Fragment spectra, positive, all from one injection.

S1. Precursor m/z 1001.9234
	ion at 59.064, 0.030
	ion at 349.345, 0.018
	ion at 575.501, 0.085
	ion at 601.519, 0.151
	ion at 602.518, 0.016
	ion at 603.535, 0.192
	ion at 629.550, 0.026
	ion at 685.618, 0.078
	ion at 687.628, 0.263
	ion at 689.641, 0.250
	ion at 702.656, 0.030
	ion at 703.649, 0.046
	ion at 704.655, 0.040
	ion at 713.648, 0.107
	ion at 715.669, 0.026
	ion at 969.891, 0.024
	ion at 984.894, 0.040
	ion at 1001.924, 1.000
Best ion formula, uncertain: C63H121N2O6+. This ion alone may not settle the call. Retention time: 11.3 min.
Annotated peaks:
  1001.924: C63H121N2O6+ precursor
  984.894: C63H118NO6+
  713.648: C47H85O4+
  704.655: C45H86NO4+
  703.649: C45H85NO4+•
  702.656: C46H86O4+•
  689.641: C40H85N2O6+
  685.618: C45H81O4+
  602.518: C38H68NO4+
  575.501: C32H67N2O6+

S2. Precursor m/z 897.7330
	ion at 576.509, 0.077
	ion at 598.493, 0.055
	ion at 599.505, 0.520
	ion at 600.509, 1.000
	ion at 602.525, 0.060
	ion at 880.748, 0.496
Best ion formula, uncertain: C55H102KO6+. This ion alone may not settle the call. Retention time: 12.2 min.

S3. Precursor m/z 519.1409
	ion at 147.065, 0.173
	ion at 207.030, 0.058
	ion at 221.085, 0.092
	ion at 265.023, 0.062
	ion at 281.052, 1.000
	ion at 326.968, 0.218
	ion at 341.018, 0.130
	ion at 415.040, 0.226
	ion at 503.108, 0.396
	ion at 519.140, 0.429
Likely siloxane background ion. Retention time: 11.1 min.

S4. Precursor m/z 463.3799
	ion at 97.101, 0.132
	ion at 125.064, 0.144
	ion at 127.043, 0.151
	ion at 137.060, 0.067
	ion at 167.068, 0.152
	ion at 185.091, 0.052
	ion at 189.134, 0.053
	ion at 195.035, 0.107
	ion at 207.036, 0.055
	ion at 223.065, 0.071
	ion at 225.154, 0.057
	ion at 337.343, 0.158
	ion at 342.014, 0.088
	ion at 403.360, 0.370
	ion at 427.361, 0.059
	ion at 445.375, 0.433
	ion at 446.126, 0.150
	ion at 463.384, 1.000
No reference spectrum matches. Formula: undetermined. Neutral losses: C2H4O2 to 403.360. Fragments with one fitting formula: 97.101 C7H13+. Retention time: 10.7 min.

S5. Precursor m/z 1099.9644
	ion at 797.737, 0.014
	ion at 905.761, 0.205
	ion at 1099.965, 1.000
The ion is C71H128NaO6+. This ion alone may not settle the call. Retention time: 12.1 min.

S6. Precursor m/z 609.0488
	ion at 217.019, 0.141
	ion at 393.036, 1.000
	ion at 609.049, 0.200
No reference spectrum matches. Candidate ion formulas, none certain: C26H18NaO16+ (score 0.12, explains 86%). Retention time: 12.8 min.

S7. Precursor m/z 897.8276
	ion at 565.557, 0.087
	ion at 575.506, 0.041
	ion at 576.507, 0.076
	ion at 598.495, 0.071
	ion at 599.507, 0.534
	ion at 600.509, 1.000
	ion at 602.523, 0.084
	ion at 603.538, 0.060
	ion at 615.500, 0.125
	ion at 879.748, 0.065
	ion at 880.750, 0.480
Best ion formula, uncertain: C59H109O5+. This ion alone may not settle the call. Retention time: 11.1 min.

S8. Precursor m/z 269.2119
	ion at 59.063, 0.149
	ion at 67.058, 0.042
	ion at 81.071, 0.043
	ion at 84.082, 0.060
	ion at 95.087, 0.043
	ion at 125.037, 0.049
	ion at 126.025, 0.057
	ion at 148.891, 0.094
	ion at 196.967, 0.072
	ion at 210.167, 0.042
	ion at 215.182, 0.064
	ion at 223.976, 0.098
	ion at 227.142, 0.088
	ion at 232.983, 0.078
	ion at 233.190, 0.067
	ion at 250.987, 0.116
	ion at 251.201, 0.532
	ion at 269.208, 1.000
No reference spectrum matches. Formula: undetermined. Neutral losses: H2O to 251.201, 2 H2O to 233.190. Fragments with one fitting formula: 95.087 C7H11+. Retention time: 14.0 min.

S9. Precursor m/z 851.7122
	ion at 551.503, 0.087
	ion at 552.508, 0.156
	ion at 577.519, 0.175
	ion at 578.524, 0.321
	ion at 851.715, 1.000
Best ion formula, uncertain: C53H96NaO6+. Retention time: 12.2 min.

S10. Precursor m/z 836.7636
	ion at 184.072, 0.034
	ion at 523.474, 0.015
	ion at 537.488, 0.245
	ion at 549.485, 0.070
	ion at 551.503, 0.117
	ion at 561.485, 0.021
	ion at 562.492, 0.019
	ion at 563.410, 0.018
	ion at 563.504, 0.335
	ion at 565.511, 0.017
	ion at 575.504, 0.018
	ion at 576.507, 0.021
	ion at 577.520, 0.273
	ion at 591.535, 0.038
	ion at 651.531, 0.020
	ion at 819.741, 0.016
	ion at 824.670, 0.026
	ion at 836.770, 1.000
Best ion formula, uncertain: C52H100NO6+. Retention time: 11.5 min.

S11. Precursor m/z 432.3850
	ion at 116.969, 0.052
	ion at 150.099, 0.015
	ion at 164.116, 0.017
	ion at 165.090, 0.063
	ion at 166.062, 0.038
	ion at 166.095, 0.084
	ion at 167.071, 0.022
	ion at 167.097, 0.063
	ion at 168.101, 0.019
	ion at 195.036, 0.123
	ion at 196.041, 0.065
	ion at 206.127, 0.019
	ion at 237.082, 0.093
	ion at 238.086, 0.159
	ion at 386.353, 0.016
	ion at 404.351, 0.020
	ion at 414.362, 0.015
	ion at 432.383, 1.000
Best ion formula, uncertain: C28H50NO2+. This ion alone may not settle the call. Retention time: 10.8 min.

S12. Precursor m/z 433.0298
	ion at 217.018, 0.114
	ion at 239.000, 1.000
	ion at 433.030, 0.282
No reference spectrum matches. Candidate ion formulas, none certain: C11H16N4NaO9P2+ (score 0.19, explains 100%). Retention time: 12.8 min.

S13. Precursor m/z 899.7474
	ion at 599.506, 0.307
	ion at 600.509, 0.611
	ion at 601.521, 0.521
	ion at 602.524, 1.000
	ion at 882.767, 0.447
The ion is C55H104KO6+. This ion alone may not settle the call. Retention time: 12.5 min.

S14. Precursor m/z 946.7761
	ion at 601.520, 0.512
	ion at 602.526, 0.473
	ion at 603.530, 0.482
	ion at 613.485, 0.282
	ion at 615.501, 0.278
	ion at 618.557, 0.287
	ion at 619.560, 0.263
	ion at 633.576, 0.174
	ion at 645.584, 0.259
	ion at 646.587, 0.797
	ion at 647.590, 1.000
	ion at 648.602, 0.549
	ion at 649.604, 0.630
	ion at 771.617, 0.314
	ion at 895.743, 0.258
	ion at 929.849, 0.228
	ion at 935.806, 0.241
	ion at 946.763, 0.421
Best ion formula, uncertain: C57H104NO9+. This scan alone may not settle the call. Retention time: 10.9 min.
Annotated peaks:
  946.763: C57H104NO9+ precursor
  771.617: C48H83O7+
  647.590: C41H77NO4+•
  645.584: C42H77O4+
  618.557: C40H74O4+•
  615.501: C39H67O5+
  613.485: C39H65O5+
  602.526: C39H70O4+•
  601.520: C39H69O4+

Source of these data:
Organism or sample type: Rattus norvegicus
Material: mammary gland fat pad
Method: QTOF positive mode
Title: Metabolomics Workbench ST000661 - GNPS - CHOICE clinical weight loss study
